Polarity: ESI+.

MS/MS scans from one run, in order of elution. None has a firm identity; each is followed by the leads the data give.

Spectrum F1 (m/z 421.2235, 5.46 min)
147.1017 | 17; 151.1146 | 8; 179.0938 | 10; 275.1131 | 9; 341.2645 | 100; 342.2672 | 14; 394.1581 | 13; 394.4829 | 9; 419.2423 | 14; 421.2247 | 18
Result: Best ion formula, uncertain: C18H38NaO7S+. A better scan would help confirm this.
Chance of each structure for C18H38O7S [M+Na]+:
  0.28 2-[2-(2-dodecoxyethoxy)ethoxy]ethyl hydrogen sulfate, CCCCCCCCCCCCOCCOCCOCCOS(=O)(=O)O
  0.72 not listed
Assigned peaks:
  341.2645 = C18H38NaO4+
  421.2247 = C18H38NaO7S+ precursor

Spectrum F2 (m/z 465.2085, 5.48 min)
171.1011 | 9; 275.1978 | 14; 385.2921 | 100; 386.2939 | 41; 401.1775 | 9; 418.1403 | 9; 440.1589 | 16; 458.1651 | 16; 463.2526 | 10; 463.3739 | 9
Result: By mass alone: 171.1011 C9H15O3+. No confident formula. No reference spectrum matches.

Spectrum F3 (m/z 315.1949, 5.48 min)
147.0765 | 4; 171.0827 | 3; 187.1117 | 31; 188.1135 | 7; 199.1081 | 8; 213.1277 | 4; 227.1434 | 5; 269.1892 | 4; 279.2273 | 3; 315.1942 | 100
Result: Composition C20H27O3+; not identified further. A better scan would help confirm this.

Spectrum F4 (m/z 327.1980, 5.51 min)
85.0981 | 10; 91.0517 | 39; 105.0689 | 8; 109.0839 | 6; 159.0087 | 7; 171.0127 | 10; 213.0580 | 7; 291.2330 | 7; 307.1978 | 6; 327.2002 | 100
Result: By mass alone: 105.0689 C8H9+. No confident formula. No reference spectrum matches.

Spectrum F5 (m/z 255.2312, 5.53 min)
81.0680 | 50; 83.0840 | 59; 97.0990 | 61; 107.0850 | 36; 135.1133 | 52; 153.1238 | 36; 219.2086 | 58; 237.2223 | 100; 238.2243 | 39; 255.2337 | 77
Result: Composition C16H31O2+; not identified further.

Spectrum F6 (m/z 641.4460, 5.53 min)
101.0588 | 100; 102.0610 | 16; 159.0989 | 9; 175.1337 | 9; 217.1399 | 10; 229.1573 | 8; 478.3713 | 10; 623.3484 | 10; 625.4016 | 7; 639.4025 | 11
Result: Best ion formula, uncertain: C32H65O12+.
Assigned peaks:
  101.0588 = C5H9O2+
  229.1573 = C16H21O+

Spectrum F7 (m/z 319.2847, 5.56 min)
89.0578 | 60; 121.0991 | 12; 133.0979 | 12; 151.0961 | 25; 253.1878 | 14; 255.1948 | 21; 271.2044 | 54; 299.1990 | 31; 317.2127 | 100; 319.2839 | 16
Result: Best ion formula, uncertain: C18H39O4+. A better scan would help confirm this. Some main peaks are unassigned, so the spectrum may be mixed.

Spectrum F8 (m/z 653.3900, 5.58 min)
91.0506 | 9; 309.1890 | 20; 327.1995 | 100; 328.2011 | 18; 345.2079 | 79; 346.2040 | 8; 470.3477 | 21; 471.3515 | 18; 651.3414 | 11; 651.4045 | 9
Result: Composition C36H61O6S2+; not identified further. A better scan would help confirm this.

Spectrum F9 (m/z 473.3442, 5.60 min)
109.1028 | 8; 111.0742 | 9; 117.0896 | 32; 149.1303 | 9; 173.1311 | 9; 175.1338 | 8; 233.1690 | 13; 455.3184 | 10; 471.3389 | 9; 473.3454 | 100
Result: By mass alone: 173.1311 C13H17+. No confident formula. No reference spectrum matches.

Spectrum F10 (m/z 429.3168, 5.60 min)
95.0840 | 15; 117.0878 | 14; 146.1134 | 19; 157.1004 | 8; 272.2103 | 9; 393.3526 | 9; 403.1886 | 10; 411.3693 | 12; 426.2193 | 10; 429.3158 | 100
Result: By mass alone: 157.1004 C12H13+. No confident formula. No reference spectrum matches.

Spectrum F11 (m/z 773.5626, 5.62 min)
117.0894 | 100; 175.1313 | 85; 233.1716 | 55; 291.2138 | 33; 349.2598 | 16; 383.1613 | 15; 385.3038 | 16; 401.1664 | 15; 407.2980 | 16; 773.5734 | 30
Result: Tentatively CC(O)COC(C)COC(C)COC(C)COC(C)COC(C)COC(C)COC(C)COC(C)COC(C)COC(C)COC(C)COC(C)CO (C39H80O14, [M+H]+). A better scan would help confirm this.
Chance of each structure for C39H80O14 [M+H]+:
  0.66 CC(O)COC(C)COC(C)COC(C)COC(C)COC(C)COC(C)COC(C)COC(C)COC(C)COC(C)COC(C)COC(C)CO
  0.34 not listed
Assigned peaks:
  117.0894 = C6H13O2+
  175.1313 = C9H19O3+
  291.2138 = C15H31O5+
  407.2980 = C21H43O7+

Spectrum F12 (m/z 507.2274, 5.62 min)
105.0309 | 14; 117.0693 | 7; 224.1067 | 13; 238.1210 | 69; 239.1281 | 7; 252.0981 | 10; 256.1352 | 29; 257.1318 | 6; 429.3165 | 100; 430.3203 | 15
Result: [M+H]+ of C32H30N2O4, probably Asperphenamate, O=C(NC(COC(=O)C(Cc1ccccc1)NC(=O)c1ccccc1)Cc1ccccc1)c1ccccc1.

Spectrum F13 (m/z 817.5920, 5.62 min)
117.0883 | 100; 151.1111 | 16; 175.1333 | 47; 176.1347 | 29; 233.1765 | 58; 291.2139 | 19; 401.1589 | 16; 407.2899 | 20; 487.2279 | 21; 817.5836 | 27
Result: By mass alone: 151.1111 C10H15O+. No confident formula. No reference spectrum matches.

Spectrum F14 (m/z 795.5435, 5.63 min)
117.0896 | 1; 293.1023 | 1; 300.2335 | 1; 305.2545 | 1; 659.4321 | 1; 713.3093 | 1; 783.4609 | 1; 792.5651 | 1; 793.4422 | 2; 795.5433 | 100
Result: Composition C39H80NaO14+; not identified further. Another ion of the same compound would help confirm this.

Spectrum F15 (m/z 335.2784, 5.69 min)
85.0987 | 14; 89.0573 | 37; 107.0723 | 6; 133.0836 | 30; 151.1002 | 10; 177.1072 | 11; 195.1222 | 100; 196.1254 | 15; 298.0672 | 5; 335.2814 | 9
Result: Best ion formula, uncertain: C18H39O5+. A better scan would help confirm this. Some main peaks are unassigned, so the spectrum may be mixed.

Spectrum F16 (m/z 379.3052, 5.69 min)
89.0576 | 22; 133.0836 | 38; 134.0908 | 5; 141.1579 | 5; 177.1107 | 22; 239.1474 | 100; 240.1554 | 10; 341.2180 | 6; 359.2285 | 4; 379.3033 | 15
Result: Likely formula C20H42O6 ([M+H]+, ion C20H43O6+). A better scan would help confirm this.
Chance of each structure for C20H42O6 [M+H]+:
  0.27 2-[2-[2-[2-(2-decoxyethoxy)ethoxy]ethoxy]ethoxy]ethanol, CCCCCCCCCCOCCOCCOCCOCCOCCO
  0.11 CC(C)CCCCCCCOCCOCCOCCOCCOCCO
  0.03 CCCCCCC(C)CCOCCOCCOCCOCCOCCO
  0.59 not listed
Assigned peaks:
  177.1107 = C8H17O4+
  239.1474 = C10H23O6+
  379.3033 = C20H43O6+ precursor

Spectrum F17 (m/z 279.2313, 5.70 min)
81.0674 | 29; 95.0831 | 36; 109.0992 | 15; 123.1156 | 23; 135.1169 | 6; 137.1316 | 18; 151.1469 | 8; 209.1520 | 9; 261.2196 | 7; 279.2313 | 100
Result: Composition C18H31O2+; not identified further. A better scan would help confirm this.

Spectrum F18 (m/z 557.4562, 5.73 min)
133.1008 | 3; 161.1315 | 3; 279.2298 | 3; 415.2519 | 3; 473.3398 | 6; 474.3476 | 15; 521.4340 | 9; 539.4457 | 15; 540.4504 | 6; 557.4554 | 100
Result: Best ion formula, uncertain: C36H61O4+.

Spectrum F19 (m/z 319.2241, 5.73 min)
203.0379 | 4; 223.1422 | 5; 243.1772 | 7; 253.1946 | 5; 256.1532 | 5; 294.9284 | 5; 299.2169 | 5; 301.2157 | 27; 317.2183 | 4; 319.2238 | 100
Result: Best ion formula, uncertain: C18H32NaO3+.

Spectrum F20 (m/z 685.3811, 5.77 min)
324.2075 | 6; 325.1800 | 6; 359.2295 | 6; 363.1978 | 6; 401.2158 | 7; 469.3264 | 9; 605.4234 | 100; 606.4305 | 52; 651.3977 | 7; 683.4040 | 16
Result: Best ion formula, uncertain: C30H62NaO13S+. A better scan would help confirm this.

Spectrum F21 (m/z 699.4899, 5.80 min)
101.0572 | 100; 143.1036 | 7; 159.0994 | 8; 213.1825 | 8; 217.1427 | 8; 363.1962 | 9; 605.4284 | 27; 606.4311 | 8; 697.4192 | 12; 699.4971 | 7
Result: Best ion formula, uncertain: C35H71O13+. A better scan would help confirm this. Some main peaks are unassigned, so the spectrum may be mixed.

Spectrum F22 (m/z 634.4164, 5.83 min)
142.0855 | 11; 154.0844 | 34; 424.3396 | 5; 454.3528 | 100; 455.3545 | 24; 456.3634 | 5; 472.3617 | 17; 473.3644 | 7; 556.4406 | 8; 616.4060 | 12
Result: Mass differences fit C6H10O5 to 472.3617, C6H12O6 to 454.3528. By mass alone: 142.0855 C7H12NO2+. No confident formula. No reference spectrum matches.

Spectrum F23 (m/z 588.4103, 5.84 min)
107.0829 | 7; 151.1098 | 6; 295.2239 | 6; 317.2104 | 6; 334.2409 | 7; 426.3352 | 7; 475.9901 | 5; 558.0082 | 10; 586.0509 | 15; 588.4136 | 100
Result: No confident formula. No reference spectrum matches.

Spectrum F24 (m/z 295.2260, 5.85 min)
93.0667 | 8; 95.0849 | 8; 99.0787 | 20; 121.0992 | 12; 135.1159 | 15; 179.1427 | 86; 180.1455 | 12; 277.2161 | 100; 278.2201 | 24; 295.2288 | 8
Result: Composition C18H31O3+; not identified further. A better scan would help confirm this.

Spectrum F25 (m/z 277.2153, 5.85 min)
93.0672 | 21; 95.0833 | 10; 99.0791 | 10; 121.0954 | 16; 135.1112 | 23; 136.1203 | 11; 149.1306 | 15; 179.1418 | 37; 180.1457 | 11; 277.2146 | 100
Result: Composition C18H29O2+; not identified further.

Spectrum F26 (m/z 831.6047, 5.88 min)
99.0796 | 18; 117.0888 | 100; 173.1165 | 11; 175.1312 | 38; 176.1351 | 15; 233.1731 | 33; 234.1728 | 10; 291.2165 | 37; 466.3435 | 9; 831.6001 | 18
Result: Best ion formula, uncertain: C42H87O15+. A better scan would help confirm this.

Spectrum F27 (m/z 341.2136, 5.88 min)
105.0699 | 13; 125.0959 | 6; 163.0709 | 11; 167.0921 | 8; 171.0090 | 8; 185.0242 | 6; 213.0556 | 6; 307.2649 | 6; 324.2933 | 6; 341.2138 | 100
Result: By mass alone: 125.0959 C8H13O+, 105.0699 C8H9+. No confident formula. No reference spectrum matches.

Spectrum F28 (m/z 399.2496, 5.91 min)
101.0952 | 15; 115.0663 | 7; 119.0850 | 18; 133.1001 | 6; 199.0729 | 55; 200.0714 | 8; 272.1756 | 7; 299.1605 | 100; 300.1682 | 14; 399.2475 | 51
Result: Tentatively Tri(butoxyethyl)phosphate, CCCCOCCOP(=O)(OCCOCCCC)OCCOCCCC (C18H39O7P, [M+H]+).
Chance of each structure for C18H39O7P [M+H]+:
  0.71 Tri(butoxyethyl)phosphate, CCCCOCCOP(=O)(OCCOCCCC)OCCOCCCC
  0.06 tris[1-(2-methylpropoxy)ethyl] phosphate, CC(C)COC(C)OP(=O)(OC(C)OCC(C)C)OC(C)OCC(C)C
  0.23 not listed
Assigned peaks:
  101.0952 = C6H13O+
  119.0850 = C9H11+
  133.1001 = C10H13+
  299.1605 = C12H28O6P+
  399.2475 = C18H40O7P+ precursor

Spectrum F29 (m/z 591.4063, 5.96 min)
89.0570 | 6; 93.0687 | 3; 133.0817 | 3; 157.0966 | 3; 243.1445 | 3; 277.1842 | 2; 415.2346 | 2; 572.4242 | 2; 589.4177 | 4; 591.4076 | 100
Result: Best ion formula, uncertain: C29H60NaO10+. Another ion of the same compound would help confirm this.

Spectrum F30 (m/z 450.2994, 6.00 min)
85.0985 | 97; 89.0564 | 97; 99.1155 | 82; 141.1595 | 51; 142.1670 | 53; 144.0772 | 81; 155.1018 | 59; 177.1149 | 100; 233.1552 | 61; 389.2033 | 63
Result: Best ion formula, uncertain: C29H40NO3+. Some main peaks are unassigned, so the spectrum may be mixed.

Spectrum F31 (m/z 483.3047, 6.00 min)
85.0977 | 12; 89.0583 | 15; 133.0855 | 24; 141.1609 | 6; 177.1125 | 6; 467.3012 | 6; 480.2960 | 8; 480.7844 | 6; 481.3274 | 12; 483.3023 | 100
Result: By mass alone: 133.0855 C6H13O3+, 89.0583 C4H9O2+. Possible markers: 133.0855 (polyethylene glycol unit), 89.0583 (polyethylene glycol unit). No confident formula. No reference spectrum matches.

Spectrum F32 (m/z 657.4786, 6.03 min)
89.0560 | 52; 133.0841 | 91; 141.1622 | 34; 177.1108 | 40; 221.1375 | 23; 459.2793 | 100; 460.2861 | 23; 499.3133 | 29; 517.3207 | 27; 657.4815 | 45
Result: Best ion formula, uncertain: C33H69O12+. Another ion of the same compound would help confirm this.

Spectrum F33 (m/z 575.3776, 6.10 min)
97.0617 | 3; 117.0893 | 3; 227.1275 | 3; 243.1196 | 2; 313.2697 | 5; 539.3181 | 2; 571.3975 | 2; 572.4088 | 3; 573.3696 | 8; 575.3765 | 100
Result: Best ion formula, uncertain: C28H56NaO10+. A better scan would help confirm this.

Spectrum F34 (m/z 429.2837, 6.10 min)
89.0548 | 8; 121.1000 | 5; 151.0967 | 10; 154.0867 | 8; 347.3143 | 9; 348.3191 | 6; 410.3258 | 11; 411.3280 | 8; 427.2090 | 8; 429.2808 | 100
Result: By mass alone: 121.1000 C9H13+. No confident formula. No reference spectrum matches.
